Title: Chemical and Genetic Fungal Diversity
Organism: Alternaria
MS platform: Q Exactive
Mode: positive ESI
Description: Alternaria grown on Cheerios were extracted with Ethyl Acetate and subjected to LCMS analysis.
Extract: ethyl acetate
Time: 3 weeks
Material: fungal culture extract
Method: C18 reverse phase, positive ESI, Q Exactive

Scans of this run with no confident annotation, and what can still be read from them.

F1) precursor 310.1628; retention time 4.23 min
291.196 5
286.086 6
273.185 6
264.065 13
247.095 7 C14H15O4+ loss of C2H9NO
230.982 8
226.951 5
212.971 8
204.110 8
203.106 100 C13H15O2+ loss of C3H9NO3
161.096 6 C11H13O+ loss of C5H11NO4
157.100 4 C12H13+ loss of C4H11NO5
149.096 4 C10H13O+ loss of C6H11NO4
145.101 5 C11H13+ loss of C5H11NO5
139.039 9 C7H7O3+ loss of C9H17NO2
137.059 5 C8H9O2+ loss of C8H15NO3
133.101 7 C10H13+ loss of C6H11NO5
131.085 5 C10H11+ loss of C6H13NO5
123.080 9 C8H11O+ loss of C8H13NO4
121.101 6 C9H13+ loss of C7H11NO5
119.085 7 C9H11+ loss of C7H13NO5
109.101 5 C8H13+
109.065 5 C7H9O+
107.085 8 C8H11+
105.070 4 C8H9+
95.085 9 C7H11+
93.070 5 C7H9+
81.070 6 C6H9+
Interpretation: C16H24NO5+; most likely C16H20O5 as [M+NH4]+. No structure assigned.

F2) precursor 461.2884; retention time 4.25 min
461.288 87 C27H41O6+ (precursor)
444.281 13
443.278 78 C27H39O5+ loss of H2O
426.270 16
425.267 100 C27H37O4+ loss of 2 H2O
424.255 12
408.261 10
407.256 58 C27H35O3+ loss of 3 H2O
389.246 19 C27H33O2+ loss of H8O4
385.236 19 C24H33O4+ loss of C3H8O2
367.225 11 C24H31O3+ loss of C3H10O3
337.214 12
313.215 16 C21H29O2+ loss of C6H12O4
311.199 17 C21H27O2+ loss of C6H14O4
295.205 27 C21H27O+ loss of C6H14O5
283.169 30 C19H23O2+ loss of C8H18O4
265.158 29
143.081 37
123.080 12 C8H11O+
115.086 18
113.059 50 C6H9O2+
109.064 11 C7H9O+
97.064 12 C6H9O+
95.085 9 C7H11+
95.049 16 C6H7O+
85.065 57 C5H9O+
67.054 14 C5H7+
58.065 11
Interpretation: C27H41O6+; most likely C27H40O6 as [M+H]+. No structure assigned.

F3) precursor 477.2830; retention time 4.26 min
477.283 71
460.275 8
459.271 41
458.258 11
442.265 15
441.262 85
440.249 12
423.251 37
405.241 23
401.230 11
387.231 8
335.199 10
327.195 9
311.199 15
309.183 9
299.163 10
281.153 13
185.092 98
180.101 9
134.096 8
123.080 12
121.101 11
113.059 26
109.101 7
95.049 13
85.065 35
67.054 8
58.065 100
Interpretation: Composition C27H41O7+; not identified further. This scan alone may not settle the call.

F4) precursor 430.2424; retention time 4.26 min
412.284 46
377.194 38 C21H29O6+ loss of 2 H2O + NH3
369.190 42 C19H29O7+ loss of C2H7NO
363.179 26 C20H27O6+ loss of CH9NO2
359.184 36 C21H27O5+ loss of H9NO3
335.148 21 C18H23O6+ loss of C3H13NO2
328.164 16
281.174 40 C16H25O4+ loss of C5H11NO4
271.144 60
263.164 58 C16H23O3+ loss of C5H13NO5
245.153 35
235.169 43 C15H23O2+ loss of C6H13NO6
233.092 65
227.142 42 C16H19O+
219.137 22 C14H19O2+
214.107 58 C10H16NO4+
199.146 21
177.127 17 C12H17O+
171.149 23
170.117 17 C9H16NO2+
159.116 16 C12H15+
157.101 17 C12H13+
145.101 18 C11H13+
143.081 34
109.101 16 C8H13+
107.085 20 C8H11+
95.049 21 C6H7O+
58.065 100 C3H8N+
Interpretation: Ion formula probably C21H36NO8+.

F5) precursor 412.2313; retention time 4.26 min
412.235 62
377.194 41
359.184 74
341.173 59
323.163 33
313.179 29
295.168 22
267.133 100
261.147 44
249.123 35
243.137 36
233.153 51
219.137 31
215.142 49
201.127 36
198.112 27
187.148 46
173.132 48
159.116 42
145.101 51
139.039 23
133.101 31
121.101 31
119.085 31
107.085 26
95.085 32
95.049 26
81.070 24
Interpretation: Neutral losses: H2O + NH3 to 377.194. Small ions: 173.132 C13H17+, 159.116 C12H15+, 145.101 C11H13+, 139.039 C7H7O3+, 133.101 C10H13+, 121.101 C9H13+, 119.085 C9H11+, 107.085 C8H11+, 95.085 C7H11+, 95.049 C6H7O+, 81.070 C6H9+.

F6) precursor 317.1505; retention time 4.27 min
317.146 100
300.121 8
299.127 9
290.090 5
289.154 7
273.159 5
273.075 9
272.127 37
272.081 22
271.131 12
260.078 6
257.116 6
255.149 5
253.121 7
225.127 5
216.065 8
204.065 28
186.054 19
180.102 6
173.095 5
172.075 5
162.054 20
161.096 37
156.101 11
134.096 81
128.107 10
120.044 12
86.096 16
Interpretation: Small ions: 156.101 C8H14NO2+, 134.096 C9H12N+, 128.107 C7H14NO+, 86.096 C5H12N+. Often a marker: 86.096 (leucine or isoleucine immonium); isomers are possible.

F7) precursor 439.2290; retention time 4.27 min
439.231 100 C21H36NaO8+ (precursor)
421.220 3 C21H34NaO7+ loss of H2O
420.206 3
411.236 2
404.211 1
403.208 11
385.197 2
382.172 1
317.080 1
306.141 3
281.151 3
265.158 2 C19H21O+ loss of C2H15NaO7
263.141 1
193.058 1
173.095 2 C12H13O+
145.101 1 C11H13+
121.101 1 C9H13+
111.080 2 C7H11O+
109.101 2 C8H13+
107.085 2 C8H11+
97.065 1 C6H9O+
95.085 2 C7H11+
93.070 1 C7H9+
83.085 2 C6H11+
81.070 2 C6H9+
74.096 2
71.049 3 C4H7O+
69.070 1 C5H9+
Interpretation: Ion formula probably C21H36NaO8+. This ion alone may not settle the call.

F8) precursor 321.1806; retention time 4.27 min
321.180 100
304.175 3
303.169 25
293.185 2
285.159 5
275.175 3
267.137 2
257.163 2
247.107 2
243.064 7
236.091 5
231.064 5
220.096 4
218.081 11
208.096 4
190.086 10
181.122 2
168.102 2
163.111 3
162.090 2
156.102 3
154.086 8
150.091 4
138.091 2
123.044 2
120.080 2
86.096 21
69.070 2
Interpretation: Likely metal adduct ion.

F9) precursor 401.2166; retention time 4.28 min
383.182 3
344.195 4
335.149 2
316.164 3
316.127 3
298.154 4 C17H20N3O2+ loss of C4H9NO2
289.138 3
288.133 29 C15H18N3O3+ loss of C6H11NO
262.149 4
261.145 47
259.144 5 C15H19N2O2+ loss of C6H10N2O2
243.135 5
242.117 3
218.100 3
217.097 34 C12H13N2O2+ loss of C9H16N2O2
214.122 5 C14H16NO+ loss of C7H13N3O3
203.081 3
189.102 12 C11H13N2O+
175.086 2
171.148 2
163.036 6
157.133 4
144.085 3
143.081 100 C6H11N2O2+
132.080 4 C9H10N+
115.086 74 C5H11N2O+
86.096 32 C5H12N+
58.065 76 C3H8N+
Interpretation: Tentatively CC(C)CC1NC(=O)C(C)N(C)C(=O)CNC(=O)C(=Cc2ccccc2)NC1=O or a related isomer (C21H28N4O4, [M+H]+).
Chance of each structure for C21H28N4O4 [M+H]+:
  CC(C)CC1NC(=O)C(C)N(C)C(=O)CNC(=O)C(=Cc2ccccc2)NC1=O 0.28
  not listed 0.72

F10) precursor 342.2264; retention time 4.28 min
342.225 37 C18H32NO5+ (precursor)
325.179 100
319.075 28
307.169 32
297.184 39
279.175 22
278.049 57
241.122 20
227.106 29
223.111 22
203.143 24
201.090 86
199.148 40 C15H19+ loss of C3H13NO5
187.148 93 C14H19+ loss of C4H13NO5
185.132 45 C14H17+ loss of C4H15NO5
173.095 24 C12H13O+ loss of C6H19NO4
159.116 29 C12H15+ loss of C6H17NO5
157.101 39 C12H13+ loss of C6H19NO5
147.117 28 C11H15+ loss of C7H17NO5
145.101 71 C11H13+ loss of C7H19NO5
123.044 89 C7H7O2+
119.085 32 C9H11+
109.101 22 C8H13+
107.085 37 C8H11+
95.085 27 C7H11+
95.049 23 C6H7O+
85.028 26 C4H5O2+
81.070 22 C6H9+
Interpretation: C18H32NO5+; most likely C18H28O5 as [M+NH4]+. No structure assigned. This scan alone may not settle the call.

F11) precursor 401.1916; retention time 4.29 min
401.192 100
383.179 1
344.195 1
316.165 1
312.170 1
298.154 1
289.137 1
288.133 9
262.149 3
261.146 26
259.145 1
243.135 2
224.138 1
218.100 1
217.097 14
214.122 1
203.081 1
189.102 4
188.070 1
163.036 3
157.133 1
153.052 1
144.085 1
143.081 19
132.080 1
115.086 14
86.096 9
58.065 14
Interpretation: Small ions: 143.081 C6H11N2O2+, 132.080 C9H10N+, 115.086 C5H11N2O+, 86.096 C5H12N+, 58.065 C3H8N+. Often a marker: 86.096 (leucine or isoleucine immonium); isomers are possible. Tentative formulas, best first: C19H25N6O4+, score 0.46.

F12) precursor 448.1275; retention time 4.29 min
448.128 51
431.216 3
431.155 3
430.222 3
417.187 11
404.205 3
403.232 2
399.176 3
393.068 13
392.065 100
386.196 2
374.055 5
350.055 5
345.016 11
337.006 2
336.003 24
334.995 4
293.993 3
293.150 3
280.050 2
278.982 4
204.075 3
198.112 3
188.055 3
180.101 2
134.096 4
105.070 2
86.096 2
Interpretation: Likely metal adduct ion.

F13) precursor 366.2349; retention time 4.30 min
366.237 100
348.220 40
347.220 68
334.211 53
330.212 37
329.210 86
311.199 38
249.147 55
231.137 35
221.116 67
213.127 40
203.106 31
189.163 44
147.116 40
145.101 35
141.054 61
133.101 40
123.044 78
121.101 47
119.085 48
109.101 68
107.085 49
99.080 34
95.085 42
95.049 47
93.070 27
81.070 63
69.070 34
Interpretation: C21H33O5+; most likely C21H32O5 as [M+H]+. No structure assigned. What was isolated is the M+1 isotope of that ion.

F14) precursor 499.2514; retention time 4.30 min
499.251 25 C24H36N4NaO6+ (precursor)
339.170 9
338.167 100 C14H25N3NaO5+ loss of C10H11NO
292.162 2
225.084 34 C8H14N2NaO4+
207.073 16 C8H12N2NaO3+
140.031 13 C4H7NNaO3+
Interpretation: Ion formula probably C24H36N4NaO6+.

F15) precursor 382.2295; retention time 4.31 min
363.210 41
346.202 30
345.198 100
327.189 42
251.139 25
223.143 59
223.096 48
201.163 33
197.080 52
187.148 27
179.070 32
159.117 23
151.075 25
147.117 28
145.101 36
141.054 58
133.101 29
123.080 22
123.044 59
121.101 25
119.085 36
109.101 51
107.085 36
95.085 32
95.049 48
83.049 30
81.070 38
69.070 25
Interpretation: Composition C21H33O6+; not identified further. What was isolated is the M+1 isotope of that ion.

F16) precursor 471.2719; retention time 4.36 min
471.272 100 C28H39O6+ (precursor)
453.268 80
435.255 36
427.191 40
308.172 40
307.166 28
297.148 23 C19H21O3+ loss of C9H18O3
281.153 22 C19H21O2+ loss of C9H18O4
279.137 29 C19H19O2+ loss of C9H20O4
253.122 65 C17H17O2+
252.110 29
198.112 22
189.090 24 C12H13O2+
173.096 22 C12H13O+
139.111 24 C9H15O+
123.117 21 C9H15+
121.101 29 C9H13+
111.080 50 C7H11O+
109.101 23 C8H13+
109.065 26 C7H9O+
107.085 20 C8H11+
99.080 42 C6H11O+
97.065 27 C6H9O+
95.085 27 C7H11+
83.085 26 C6H11+
81.070 30 C6H9+
71.049 38 C4H7O+
69.070 25 C5H9+
Interpretation: Composition C28H39O6+; not identified further.

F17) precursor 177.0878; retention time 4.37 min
177.088 100 C7H9N6+ (precursor)
160.039 1
159.116 1
150.091 1
150.077 2 C6H8N5+ loss of HCN
149.096 1
148.061 3 C6H6N5+ loss of CH3N
136.061 2 C5H6N5+ loss of C2H3N
131.085 1
123.066 4 C5H7N4+ loss of C2H2N2
121.101 1
121.051 1 C5H5N4+ loss of C2H4N2
119.049 1
117.070 1
110.035 1
107.085 1
107.035 1
96.055 14 C4H6N3+ loss of C3H3N3
94.040 2 C4H4N3+ loss of C3H5N3
93.070 1
84.055 1 C3H6N3+ loss of C4H3N3
82.040 3 C3H4N3+ loss of C4H5N3
80.024 1 C3H2N3+ loss of C4H7N3
69.045 22 C3H5N2+ loss of C4H4N4
57.045 1 C2H5N2+ loss of C5H4N4
56.050 1 C3H6N+ loss of C4H3N5
55.029 2 C2H3N2+ loss of C5H6N4
Interpretation: C7H9N6+; most likely C7H8N6 as [M+H]+. No structure assigned.

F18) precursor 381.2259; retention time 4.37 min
381.230 30 C21H33O6+ (precursor)
363.215 61 C21H31O5+ loss of H2O
362.203 35
345.204 92
344.192 74
339.190 100
327.194 67 C21H27O3+ loss of 3 H2O
326.182 36
309.183 37 C21H25O2+ loss of H8O4
221.152 33
205.158 42 C14H21O+ loss of C7H12O5
187.148 61 C14H19+ loss of C7H14O6
172.096 89
159.116 39 C12H15+
157.101 33 C12H13+
147.116 52 C11H15+
145.101 68 C11H13+
141.054 30 C7H9O3+
133.101 48 C10H13+
123.044 44 C7H7O2+
121.101 50 C9H13+
119.085 80 C9H11+
109.101 80 C8H13+
107.085 50 C8H11+
95.085 49 C7H11+
95.049 30 C6H7O+
87.044 34 C4H7O2+
81.070 47 C6H9+
Interpretation: C21H33O6+; most likely C21H32O6 as [M+H]+. No structure assigned.

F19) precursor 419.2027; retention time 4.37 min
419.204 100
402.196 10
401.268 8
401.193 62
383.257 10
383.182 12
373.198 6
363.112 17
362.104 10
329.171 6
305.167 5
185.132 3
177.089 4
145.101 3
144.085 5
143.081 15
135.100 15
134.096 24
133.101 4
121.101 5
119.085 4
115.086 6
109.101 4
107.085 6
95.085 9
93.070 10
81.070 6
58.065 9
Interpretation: C21H32NaO7+; most likely C21H32O7 as [M+Na]+. No structure assigned.
